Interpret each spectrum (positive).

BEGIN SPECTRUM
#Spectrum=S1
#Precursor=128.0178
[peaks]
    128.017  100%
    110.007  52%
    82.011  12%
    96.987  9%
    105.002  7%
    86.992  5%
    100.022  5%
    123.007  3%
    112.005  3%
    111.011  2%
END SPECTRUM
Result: Ion formula probably C5H6NOS+. The call may need more than this one scan. Eluted at 16 s.
Structure candidates for C5H5NOS [M+H]+, most likely first: Pyrithione, On1ccccc1=S 24%; 3-sulfanyl-1H-pyridin-2-one, O=c1[nH]cccc1S 3%; something else 73%
Annotated peaks: 100.022 C4H6NS+ (loss of CO); 110.007 C5H4NS+ (loss of H2O); 128.017 precursor

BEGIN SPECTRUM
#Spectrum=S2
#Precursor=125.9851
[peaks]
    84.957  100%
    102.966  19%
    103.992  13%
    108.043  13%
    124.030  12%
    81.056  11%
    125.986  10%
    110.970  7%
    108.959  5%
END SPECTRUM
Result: Reads as calcium adduct ion (CaC3H4NO2+). Eluted at 91 s.

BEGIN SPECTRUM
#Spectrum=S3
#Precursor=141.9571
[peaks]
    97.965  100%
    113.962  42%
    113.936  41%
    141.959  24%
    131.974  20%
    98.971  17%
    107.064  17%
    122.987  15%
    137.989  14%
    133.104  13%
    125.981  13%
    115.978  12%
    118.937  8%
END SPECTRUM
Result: Reads as inorganic or metal-containing ion. Eluted at 105 s.

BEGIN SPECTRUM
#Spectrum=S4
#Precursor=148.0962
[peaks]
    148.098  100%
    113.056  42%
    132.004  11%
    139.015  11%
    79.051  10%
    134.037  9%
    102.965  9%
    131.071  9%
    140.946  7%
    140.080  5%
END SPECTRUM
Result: Ion formula probably C6H14NO3+. Eluted at 120 s.

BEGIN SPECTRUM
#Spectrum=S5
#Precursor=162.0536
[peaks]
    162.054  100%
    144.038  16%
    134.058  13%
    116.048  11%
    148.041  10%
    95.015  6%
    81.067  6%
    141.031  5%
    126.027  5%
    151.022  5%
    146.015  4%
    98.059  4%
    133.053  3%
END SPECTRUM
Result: Ion formula C9H8NO2+; adduct and structure open. A better scan would help confirm this. Eluted at 133 s.

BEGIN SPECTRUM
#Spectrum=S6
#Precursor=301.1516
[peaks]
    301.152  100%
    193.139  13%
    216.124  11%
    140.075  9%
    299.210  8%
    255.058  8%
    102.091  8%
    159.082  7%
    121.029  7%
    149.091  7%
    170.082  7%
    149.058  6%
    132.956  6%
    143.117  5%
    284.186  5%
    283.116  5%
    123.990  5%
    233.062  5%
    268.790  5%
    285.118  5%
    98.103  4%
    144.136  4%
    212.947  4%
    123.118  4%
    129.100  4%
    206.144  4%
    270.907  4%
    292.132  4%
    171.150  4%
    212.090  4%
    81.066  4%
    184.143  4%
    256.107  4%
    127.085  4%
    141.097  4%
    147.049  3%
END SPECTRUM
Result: Ion formula C15H22N2NaO3+; adduct and structure open. This ion alone may not settle the call. Eluted at 156 s.

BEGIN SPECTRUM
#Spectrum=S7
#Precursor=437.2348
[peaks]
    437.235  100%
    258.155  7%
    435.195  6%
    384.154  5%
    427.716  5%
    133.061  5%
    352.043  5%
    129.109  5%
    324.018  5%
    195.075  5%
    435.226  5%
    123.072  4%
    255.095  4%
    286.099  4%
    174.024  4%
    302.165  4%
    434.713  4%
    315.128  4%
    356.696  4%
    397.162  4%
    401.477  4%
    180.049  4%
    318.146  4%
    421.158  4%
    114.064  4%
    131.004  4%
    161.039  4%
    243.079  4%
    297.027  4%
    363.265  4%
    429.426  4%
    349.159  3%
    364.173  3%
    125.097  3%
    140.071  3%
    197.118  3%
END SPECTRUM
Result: Ion formula probably C18H38NaO10+. This ion alone may not settle the call. Eluted at 159 s.

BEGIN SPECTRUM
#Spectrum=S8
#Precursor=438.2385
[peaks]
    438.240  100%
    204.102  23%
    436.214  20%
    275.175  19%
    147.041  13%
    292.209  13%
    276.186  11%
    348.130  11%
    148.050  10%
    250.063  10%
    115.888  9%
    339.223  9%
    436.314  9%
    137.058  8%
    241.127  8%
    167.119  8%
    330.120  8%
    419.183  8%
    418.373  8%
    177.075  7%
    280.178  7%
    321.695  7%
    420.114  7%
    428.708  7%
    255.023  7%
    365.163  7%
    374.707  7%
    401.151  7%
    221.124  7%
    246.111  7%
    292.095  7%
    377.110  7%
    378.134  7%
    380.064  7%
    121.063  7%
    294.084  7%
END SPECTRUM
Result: Ion formula C25H32N3O4+; adduct and structure open. A better scan would help confirm this. Eluted at 181 s.

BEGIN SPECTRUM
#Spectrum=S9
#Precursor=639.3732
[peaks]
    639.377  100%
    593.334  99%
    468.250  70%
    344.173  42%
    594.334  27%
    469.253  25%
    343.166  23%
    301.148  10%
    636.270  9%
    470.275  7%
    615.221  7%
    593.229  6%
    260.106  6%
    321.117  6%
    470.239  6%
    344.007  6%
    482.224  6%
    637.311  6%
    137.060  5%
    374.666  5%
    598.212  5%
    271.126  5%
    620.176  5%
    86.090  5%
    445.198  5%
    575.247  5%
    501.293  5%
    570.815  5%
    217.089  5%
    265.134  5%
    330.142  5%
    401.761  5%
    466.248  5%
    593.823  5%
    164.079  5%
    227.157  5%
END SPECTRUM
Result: Likely formula C35H50N4O7 ([M+H]+, ion C35H51N4O7+). Class: Tetrapyrroles and derivatives. A better scan would help confirm this. Eluted at 265 s.
Annotated peaks: 137.060 C8H9O2+; 260.106 C18H14NO+; 265.134 C17H17N2O+; 301.148 C12H21N4O5+; 321.117 C14H17N4O5+; 330.142 C17H20N3O4+; 445.198 C23H29N2O7+; 468.250 C26H34N3O5+; 482.224 C26H32N3O6+; 501.293 C28H41N2O6+; 593.334 C33H45N4O6+ (loss of C2H6O); 639.377 precursor

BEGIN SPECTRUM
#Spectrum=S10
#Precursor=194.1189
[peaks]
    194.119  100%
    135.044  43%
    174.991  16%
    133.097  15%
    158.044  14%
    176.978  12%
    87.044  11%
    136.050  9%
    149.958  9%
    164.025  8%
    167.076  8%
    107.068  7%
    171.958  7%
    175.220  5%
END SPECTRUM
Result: Ion formula probably C11H16NO2+. A better scan would help confirm this. Eluted at 297 s.

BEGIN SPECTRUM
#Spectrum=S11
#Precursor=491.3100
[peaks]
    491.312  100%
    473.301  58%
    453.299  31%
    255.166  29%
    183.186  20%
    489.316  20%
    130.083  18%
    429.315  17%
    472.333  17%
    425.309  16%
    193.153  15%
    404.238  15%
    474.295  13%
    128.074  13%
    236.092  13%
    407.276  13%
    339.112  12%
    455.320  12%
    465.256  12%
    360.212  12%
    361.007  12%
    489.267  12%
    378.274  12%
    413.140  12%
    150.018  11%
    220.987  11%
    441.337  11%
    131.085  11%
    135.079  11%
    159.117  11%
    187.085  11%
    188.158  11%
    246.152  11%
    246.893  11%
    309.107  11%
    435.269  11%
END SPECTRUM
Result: Mass differences fit H2O to 473.301. Eluted at 316 s.

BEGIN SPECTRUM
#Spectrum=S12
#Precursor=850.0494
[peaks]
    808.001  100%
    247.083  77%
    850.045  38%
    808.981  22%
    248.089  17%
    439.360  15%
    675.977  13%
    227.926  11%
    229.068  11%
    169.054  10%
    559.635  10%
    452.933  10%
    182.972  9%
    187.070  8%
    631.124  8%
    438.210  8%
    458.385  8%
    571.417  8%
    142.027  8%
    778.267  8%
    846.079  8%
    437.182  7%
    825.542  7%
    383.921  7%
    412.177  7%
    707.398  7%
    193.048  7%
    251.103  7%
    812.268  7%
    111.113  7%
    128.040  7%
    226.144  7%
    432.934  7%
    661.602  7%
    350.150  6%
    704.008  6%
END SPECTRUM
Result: Mass differences fit C3H6 to 808.001. Eluted at 388 s.

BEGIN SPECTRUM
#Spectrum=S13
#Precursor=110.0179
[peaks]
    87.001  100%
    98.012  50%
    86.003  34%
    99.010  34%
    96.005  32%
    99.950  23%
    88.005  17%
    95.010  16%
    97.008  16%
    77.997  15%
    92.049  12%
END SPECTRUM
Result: Reads as magnesium adduct ion (MgC2H7O2Na+). Eluted at 500 s.

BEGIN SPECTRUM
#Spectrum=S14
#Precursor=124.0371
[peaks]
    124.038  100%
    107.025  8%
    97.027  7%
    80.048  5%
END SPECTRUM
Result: Ion formula probably C4H7NNaO2+. A better scan would help confirm this. Eluted at 504 s.
Annotated peaks: 80.048 C3H7NNa+ (loss of CO2); 97.027 C3H6NaO2+ (loss of HCN); 124.038 precursor

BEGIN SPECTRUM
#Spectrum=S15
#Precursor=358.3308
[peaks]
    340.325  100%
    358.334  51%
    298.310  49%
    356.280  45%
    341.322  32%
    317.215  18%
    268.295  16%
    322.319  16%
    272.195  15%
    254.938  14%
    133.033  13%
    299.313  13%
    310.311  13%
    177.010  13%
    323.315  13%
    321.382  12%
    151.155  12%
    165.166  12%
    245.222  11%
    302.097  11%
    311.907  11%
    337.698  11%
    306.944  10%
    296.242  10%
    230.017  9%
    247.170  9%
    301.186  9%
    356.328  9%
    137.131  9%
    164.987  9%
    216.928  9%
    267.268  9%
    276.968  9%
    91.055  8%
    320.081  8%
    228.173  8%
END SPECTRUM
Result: Ion formula probably C21H44NO3+. Much of the strong signal is not assigned to this ion. Eluted at 542 s.

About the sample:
Organism or sample type: Mus musculus
Acquired on: maXis
Preparation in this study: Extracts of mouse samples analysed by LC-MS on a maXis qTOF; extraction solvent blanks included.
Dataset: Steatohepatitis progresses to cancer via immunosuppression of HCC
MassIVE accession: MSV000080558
